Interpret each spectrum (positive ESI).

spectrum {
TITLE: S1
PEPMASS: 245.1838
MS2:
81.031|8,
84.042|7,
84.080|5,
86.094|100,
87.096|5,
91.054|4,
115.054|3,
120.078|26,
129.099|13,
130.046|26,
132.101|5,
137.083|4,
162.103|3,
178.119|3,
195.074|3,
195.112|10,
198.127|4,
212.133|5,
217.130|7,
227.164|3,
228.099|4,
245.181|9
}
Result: Composition C12H25N2O3+; not identified further. This scan alone may not settle the call. Much of the strong signal is not assigned to this ion. Elutes at 2.1 min.

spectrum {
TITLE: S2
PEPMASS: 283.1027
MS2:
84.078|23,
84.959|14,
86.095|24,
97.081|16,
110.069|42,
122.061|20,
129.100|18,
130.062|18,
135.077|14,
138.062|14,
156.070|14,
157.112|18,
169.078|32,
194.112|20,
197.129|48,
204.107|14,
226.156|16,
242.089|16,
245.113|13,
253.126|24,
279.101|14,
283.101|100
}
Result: Small ions: 86.095 C5H12N+. Possible markers: 86.095 (leucine or isoleucine immonium). Elutes at 1.5 min.

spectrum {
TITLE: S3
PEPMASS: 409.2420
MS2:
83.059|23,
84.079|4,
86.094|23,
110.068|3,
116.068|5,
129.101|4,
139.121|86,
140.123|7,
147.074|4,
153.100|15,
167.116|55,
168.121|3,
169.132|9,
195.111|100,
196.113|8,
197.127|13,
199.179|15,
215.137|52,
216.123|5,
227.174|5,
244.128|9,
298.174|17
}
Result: C20H33N4O5+; most likely C20H32N4O5 as [M+H]+. No structure assigned. This scan alone may not settle the call. Estimated probability 0.87. Elutes at 2.4 min.
Candidates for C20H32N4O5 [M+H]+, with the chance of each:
CC(C)C(NC(=O)C1CCCN1C(=O)C1CCCN1C(=O)C1CCCN1)C(=O)O (in silico): 0.06
CC(C)C(NC(=O)C1CCCN1C(=O)C1CCCN1)C(=O)N1CCCC1C(=O)O (in silico): 0.04
something else: 0.90

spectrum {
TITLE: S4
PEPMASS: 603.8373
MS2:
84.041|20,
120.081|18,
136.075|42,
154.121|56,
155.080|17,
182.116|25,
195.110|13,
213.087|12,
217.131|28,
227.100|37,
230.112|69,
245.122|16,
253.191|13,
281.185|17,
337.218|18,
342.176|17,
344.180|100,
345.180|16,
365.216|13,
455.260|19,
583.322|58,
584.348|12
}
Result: Small ions: 120.081 C8H10N+. Possible markers: 120.081 (phenylalanine immonium). Elutes at 3.4 min.

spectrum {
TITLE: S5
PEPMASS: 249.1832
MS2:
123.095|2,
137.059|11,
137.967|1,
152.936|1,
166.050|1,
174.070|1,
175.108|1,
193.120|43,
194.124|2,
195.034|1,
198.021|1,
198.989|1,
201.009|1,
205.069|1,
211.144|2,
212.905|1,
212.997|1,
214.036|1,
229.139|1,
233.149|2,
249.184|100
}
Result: Precursor loses C4H8 to 193.120. Tentative composition C16H25O2+. This scan alone may not settle the call. Estimated probability 0.77. Elutes at 4.8 min.

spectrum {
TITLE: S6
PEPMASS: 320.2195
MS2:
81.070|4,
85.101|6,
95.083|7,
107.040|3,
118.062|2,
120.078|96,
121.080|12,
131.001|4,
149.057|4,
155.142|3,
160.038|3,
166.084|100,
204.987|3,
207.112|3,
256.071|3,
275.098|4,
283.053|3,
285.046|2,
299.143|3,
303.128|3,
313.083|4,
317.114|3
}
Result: Fragment formulas: 166.084 C9H12NO2+, 85.101 C6H13+, 81.070 C6H9+. Tentatively Phe-C10:0, CCCCCCCCCC(=O)NC(Cc1ccccc1)C(=O)O (C19H29NO3, [M+H]+). Likely class: Carboxylic acids and derivatives. Estimated probability 0.54. Elutes at 4.6 min.
Candidates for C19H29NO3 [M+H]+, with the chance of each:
Phe-C10:0, CCCCCCCCCC(=O)NC(Cc1ccccc1)C(=O)O: 0.54
2-(3,7-dimethyloctanoylamino)-3-phenylpropanoic acid, CC(C)CCCC(C)CC(=O)NC(Cc1ccccc1)C(=O)O: 0.09
something else: 0.37

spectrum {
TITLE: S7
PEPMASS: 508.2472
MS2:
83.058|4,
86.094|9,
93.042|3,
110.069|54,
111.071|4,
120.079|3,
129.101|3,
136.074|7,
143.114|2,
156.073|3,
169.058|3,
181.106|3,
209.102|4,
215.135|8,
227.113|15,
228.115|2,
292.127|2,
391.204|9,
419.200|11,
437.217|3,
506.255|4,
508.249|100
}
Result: C22H34N7O7+; most likely C22H33N7O7 as [M+H]+. No structure assigned. Elutes at 1.9 min.

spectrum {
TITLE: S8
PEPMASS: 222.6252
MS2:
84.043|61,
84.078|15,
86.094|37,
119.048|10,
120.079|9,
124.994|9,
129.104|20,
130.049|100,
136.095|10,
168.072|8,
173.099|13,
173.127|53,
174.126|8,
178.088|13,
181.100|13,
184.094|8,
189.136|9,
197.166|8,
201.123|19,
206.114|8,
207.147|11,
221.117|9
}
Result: Not annotated. Elutes at 0.9 min.

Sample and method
Organism: Escherichia coli
MS platform: maXis 4G
Preparation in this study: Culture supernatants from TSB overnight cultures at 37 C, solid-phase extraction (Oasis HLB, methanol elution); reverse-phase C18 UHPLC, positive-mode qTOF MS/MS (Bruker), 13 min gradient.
Extract: solid-phase extraction, methanol eluate
Medium: tryptic soy broth
Material: culture supernatant
Project: AMG Bloom Attack
